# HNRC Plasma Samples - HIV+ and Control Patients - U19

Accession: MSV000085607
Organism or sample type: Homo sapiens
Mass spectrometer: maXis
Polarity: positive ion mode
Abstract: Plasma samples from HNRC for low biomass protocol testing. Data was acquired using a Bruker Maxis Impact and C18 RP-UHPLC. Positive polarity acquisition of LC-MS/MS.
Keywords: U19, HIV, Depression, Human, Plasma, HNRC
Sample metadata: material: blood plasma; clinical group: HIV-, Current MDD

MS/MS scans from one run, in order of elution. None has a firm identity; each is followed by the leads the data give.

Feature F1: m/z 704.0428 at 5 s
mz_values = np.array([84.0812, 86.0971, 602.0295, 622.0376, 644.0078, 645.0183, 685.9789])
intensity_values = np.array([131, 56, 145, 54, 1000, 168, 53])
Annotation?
Small ions: 86.0971 C5H12N+, 84.0812 C5H10N+.

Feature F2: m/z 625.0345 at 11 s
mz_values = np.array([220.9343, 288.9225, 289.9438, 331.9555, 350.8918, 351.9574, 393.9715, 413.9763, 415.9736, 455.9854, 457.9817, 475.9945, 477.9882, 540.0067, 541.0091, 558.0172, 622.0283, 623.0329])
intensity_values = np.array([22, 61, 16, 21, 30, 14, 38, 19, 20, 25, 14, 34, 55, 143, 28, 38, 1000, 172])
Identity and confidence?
Likely inorganic or metal-containing ion. This scan alone may not settle the call.

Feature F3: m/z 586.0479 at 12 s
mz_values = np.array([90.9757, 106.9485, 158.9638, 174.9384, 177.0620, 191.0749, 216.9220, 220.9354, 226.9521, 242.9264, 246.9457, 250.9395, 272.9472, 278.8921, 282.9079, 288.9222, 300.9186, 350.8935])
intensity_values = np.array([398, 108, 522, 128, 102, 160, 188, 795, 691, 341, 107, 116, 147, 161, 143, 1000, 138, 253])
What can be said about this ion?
Likely inorganic or metal-containing ion.

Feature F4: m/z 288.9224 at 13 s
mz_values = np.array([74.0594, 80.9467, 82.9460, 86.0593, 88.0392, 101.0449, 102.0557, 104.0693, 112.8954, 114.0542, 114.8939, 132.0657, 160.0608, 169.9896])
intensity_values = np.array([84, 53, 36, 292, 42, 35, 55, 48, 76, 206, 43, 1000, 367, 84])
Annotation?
Likely inorganic or metal-containing ion. This scan alone may not settle the call.

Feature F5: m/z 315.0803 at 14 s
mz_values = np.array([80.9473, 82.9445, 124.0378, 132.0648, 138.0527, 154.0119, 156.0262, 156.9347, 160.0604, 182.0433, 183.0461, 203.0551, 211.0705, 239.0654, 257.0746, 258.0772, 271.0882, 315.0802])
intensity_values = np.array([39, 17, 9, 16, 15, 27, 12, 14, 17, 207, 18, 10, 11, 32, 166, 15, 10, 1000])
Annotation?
Best structure, with high confidence: EDTA, O=C(O)CN(CCN(CC(=O)O)CC(=O)O)CC(=O)O (C10H16N2O8, [M+Na]+).

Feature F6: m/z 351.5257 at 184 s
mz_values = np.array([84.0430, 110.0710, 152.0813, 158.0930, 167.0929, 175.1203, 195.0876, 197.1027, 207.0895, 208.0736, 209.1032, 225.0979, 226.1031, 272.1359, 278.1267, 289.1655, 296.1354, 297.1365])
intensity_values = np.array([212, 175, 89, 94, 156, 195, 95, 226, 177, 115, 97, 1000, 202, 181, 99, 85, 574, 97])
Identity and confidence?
Unknown.

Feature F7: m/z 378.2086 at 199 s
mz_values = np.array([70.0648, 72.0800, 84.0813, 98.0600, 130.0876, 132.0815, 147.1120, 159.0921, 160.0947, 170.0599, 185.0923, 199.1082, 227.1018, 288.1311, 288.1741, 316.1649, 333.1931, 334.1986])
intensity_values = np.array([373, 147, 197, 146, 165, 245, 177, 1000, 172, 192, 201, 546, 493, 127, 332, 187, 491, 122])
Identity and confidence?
Small ions: 147.1120 C6H15N2O2+, 98.0600 C5H8NO+, 84.0813 C5H10N+, 72.0800 C4H10N+, 70.0648 C4H8N+.

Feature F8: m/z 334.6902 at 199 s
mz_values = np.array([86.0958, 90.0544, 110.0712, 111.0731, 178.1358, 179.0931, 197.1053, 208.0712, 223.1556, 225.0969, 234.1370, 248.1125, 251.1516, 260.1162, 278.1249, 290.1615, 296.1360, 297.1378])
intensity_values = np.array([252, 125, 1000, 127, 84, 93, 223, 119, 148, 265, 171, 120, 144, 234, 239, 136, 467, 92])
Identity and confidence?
Small ions: 90.0544 C3H8NO2+, 86.0958 C5H12N+.
